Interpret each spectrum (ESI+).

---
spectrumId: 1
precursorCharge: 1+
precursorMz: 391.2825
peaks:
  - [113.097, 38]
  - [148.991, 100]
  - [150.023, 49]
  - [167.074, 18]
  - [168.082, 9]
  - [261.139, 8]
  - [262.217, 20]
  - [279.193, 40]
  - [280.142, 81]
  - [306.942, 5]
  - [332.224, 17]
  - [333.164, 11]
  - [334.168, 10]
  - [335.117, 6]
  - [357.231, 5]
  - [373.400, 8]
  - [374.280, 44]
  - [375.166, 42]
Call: Tentative composition C24H39O4+. Much of the strong signal is not assigned to this ion. RT 1790 s.

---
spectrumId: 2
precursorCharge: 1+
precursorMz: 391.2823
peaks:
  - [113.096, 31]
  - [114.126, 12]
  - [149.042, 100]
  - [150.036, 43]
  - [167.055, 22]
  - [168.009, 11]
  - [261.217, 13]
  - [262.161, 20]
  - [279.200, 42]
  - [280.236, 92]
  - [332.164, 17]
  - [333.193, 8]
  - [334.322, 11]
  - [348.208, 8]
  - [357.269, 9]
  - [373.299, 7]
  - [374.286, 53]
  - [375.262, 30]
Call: Tentative composition C24H39O4+. Much of the strong signal is not assigned to this ion. RT 1817 s.

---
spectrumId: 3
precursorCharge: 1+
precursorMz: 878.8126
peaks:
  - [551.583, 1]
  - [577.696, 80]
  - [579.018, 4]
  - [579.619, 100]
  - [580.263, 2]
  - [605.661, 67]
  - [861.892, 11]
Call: Tentative composition C55H108NO6+. RT 1733 s.

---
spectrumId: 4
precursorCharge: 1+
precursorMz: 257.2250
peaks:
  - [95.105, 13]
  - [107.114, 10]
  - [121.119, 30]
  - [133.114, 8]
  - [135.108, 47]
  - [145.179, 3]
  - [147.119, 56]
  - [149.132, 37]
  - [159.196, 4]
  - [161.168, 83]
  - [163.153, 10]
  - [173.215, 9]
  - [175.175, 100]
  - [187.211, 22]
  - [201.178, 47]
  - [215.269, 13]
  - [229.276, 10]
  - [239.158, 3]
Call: Composition C19H29+; not identified further. A better scan would help confirm this. Much of the strong signal is not assigned to this ion. RT 1762 s.

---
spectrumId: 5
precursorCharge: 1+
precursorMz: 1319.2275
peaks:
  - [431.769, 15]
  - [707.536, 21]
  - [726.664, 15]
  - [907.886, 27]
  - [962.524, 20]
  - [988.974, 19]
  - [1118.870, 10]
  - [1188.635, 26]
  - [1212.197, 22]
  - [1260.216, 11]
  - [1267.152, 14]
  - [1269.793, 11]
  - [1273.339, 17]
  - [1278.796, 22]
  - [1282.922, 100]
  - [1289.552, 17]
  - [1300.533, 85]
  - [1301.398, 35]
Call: Composition C90H160NO4+; not identified further. This ion alone may not settle the call. RT 1759 s.

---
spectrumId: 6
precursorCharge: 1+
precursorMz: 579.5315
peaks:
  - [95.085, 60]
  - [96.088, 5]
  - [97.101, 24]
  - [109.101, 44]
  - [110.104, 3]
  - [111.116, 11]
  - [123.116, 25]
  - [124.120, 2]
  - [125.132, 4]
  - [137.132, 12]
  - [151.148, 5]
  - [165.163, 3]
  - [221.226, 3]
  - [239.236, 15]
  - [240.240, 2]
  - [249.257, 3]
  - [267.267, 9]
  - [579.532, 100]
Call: Tentative composition C37H71O4+. RT 1729 s.
Annotated peaks: 95.085: C7H11+ | 97.101: C7H13+ | 109.101: C8H13+ | 111.116: C8H15+ | 123.116: C9H15+ | 125.132: C9H17+ | 137.132: C10H17+ | 151.148: C11H19+ | 165.163: C12H21+ | 221.226: C16H29+ | 239.236: C16H31O+ | 249.257: C18H33+ | 267.267: C18H35O+ | 579.532: precursor

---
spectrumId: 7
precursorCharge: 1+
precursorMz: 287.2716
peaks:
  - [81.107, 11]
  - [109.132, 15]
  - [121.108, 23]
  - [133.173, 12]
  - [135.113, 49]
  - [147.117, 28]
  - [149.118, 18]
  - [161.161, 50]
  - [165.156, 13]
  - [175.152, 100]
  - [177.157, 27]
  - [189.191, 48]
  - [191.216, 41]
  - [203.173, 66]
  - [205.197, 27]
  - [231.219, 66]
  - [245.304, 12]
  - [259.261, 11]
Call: Composition C21H35+; not identified further. A better scan would help confirm this. Much of the strong signal is not assigned to this ion. RT 1764 s.

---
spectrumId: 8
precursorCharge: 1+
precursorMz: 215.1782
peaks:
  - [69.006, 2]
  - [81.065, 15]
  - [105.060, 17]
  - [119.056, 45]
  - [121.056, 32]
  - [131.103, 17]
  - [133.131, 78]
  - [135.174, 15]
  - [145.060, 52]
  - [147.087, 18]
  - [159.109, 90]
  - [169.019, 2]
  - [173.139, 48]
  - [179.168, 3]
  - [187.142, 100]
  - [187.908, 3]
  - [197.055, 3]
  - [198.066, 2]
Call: No annotation. RT 1765 s.

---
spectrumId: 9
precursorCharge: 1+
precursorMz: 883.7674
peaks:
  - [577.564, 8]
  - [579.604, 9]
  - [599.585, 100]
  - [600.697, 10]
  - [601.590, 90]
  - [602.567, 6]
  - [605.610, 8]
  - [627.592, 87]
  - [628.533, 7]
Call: Composition C55H104NaO6+; not identified further. Class: Glycerolipids. A better scan would help confirm this. (p = 0.97). RT 1727 s.
Annotated peaks: 579.604: C39H79O2+ | 627.592: C39H79O5+

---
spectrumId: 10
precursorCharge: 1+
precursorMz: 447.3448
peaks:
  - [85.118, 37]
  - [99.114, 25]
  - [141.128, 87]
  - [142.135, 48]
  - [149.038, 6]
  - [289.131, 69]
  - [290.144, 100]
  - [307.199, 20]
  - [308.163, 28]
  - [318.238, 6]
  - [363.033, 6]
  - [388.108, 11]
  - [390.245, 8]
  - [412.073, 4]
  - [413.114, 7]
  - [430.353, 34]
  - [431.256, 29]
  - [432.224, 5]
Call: Tentative composition C28H47O4+. A better scan would help confirm this. Much of the strong signal is not assigned to this ion. RT 1748 s.

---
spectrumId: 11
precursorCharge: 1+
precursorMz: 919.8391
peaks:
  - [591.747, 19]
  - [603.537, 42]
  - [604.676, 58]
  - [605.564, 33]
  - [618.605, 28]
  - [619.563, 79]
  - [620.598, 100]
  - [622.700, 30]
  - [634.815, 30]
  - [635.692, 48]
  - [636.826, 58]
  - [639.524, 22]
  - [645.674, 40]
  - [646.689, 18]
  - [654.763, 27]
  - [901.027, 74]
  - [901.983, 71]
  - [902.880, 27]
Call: Tentative composition C57H111N2O6+. This ion alone may not settle the call. RT 1729 s.

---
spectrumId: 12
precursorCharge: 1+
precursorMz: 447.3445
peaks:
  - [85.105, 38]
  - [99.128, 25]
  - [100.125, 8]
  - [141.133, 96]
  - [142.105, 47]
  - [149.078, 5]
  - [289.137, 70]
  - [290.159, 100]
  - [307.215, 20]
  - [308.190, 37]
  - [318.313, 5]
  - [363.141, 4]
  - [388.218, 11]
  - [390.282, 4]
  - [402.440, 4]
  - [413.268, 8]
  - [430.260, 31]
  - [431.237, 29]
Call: Tentative composition C28H47O4+. Much of the strong signal is not assigned to this ion. RT 1808 s.

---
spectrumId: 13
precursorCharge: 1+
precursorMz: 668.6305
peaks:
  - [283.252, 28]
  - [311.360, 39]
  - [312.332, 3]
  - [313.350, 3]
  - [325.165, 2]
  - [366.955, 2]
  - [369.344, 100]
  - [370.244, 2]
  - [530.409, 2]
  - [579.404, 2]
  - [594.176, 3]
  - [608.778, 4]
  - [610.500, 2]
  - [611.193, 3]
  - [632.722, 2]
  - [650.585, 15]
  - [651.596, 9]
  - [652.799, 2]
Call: Composition C45H82NO2+; not identified further. Much of the strong signal is not assigned to this ion. RT 1757 s.

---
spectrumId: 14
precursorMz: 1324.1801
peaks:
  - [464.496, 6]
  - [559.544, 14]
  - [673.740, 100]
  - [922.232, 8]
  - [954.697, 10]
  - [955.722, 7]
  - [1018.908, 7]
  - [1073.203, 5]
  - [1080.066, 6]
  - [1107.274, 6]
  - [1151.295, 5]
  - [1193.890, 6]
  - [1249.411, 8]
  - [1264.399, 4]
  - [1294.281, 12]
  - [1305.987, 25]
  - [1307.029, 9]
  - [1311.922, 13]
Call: Tentative composition C90H156NaO4+. This ion alone may not settle the call. Much of the strong signal is not assigned to this ion. RT 1761 s.

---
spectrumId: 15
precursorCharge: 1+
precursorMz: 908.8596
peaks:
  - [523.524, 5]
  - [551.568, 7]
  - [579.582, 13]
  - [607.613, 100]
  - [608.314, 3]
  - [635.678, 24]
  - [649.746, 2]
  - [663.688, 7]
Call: Composition C57H114NO6+; not identified further. A better scan would help confirm this. RT 1826 s.

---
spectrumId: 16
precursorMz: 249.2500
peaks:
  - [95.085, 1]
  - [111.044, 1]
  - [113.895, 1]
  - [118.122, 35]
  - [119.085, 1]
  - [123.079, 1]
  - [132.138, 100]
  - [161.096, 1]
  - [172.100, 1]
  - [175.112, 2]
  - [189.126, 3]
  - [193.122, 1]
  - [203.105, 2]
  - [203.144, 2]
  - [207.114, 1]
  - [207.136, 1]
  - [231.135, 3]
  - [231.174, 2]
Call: Not annotated. RT 1743 s.

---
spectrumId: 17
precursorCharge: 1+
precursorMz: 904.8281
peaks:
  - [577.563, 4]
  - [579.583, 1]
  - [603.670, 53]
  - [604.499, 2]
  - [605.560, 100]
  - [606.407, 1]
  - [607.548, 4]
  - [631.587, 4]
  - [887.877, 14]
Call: Composition C57H110NO6+; not identified further. A better scan would help confirm this. RT 1731 s.

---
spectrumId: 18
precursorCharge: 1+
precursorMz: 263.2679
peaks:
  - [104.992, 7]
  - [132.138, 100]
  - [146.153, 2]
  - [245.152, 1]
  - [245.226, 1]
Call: Tentative composition C14H35N2O2+. (p = 0.74). RT 1840 s.
Annotated peaks: 132.138: C7H18NO+

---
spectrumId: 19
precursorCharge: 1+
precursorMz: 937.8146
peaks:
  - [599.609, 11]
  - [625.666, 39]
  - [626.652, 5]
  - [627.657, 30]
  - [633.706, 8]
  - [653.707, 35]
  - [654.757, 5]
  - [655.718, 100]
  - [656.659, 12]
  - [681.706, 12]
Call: Composition C59H110NaO6+; not identified further. A better scan would help confirm this. RT 1771 s.

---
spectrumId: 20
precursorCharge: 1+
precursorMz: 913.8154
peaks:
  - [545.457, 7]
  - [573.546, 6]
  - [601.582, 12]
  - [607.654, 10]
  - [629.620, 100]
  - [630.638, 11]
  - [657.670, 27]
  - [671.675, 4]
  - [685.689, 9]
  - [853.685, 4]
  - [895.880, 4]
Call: Likely formula C57H110O6 ([M+Na]+, ion C57H110NaO6+). Class: Glycerolipids. A better scan would help confirm this. (p = 0.91). RT 1829 s.

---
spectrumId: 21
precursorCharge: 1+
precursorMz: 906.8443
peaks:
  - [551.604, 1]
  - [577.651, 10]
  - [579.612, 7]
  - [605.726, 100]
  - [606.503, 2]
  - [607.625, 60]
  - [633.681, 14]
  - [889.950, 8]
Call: Tentative composition C57H112NO6+. A better scan would help confirm this. RT 1770 s.

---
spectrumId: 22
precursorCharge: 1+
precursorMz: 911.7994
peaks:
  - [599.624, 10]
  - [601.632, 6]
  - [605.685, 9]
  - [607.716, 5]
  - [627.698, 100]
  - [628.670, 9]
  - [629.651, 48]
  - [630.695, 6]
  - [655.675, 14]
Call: Composition C57H108NaO6+; not identified further. A better scan would help confirm this. RT 1771 s.

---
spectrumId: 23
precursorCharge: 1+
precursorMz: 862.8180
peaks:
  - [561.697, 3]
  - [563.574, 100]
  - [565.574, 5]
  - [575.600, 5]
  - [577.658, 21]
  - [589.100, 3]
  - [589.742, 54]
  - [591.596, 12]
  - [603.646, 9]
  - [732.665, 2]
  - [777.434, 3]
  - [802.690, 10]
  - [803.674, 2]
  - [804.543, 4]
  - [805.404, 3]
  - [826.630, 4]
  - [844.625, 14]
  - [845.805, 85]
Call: Tentative composition C55H108NO5+. RT 1755 s.

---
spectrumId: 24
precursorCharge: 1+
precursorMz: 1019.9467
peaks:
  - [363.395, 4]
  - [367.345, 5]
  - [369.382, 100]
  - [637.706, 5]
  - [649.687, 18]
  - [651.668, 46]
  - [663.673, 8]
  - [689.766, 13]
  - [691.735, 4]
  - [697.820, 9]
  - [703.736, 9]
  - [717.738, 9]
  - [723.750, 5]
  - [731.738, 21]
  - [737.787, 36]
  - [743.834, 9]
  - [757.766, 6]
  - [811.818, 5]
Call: Tentative composition C72H123O2+. A better scan would help confirm this. Much of the strong signal is not assigned to this ion. RT 1760 s.

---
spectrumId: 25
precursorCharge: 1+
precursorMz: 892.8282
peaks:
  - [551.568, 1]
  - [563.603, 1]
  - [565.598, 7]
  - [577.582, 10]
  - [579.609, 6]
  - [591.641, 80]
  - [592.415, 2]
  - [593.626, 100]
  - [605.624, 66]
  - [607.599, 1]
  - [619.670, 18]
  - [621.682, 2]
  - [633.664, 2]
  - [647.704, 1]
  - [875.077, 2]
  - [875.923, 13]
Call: Tentative composition C56H110NO6+. Class: Glycerolipids. A better scan would help confirm this. (p = 0.79). RT 1743 s.
Annotated peaks: 591.641: C41H83O+ | 605.624: C41H81O2+ | 619.670: C43H87O+

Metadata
Sample origin: Homo sapiens
MS platform: LTQ Velos ETD
Sample metadata: material: blood plasma; clinical group: reference population, no known metabolic disease; method: LC-MS/MS lipidomics positive mode
Study: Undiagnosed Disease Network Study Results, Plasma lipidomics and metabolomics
